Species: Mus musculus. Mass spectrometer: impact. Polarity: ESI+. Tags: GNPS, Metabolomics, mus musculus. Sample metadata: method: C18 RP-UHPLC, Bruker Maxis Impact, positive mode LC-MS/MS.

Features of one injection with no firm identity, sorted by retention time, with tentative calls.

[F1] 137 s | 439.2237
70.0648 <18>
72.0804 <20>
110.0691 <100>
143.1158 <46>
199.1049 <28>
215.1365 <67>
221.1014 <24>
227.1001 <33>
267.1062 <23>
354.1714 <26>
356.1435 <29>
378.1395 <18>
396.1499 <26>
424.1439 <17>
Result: Low-mass fragments fit 72.0804 C4H10N+, 70.0648 C4H8N+. Commonly read as 70.0648 (proline immonium), though other structures fit.

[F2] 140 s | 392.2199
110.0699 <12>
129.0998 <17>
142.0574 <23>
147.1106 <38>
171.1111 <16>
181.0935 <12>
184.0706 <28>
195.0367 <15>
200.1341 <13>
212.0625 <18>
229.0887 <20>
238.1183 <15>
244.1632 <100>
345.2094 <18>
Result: No annotation.

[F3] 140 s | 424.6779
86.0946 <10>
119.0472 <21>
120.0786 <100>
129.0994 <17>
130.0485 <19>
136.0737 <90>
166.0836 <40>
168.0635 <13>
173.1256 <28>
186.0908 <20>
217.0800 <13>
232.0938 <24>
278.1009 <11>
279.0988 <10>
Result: Low-mass fragments fit 130.0485 C5H8NO3+, 86.0946 C5H12N+.
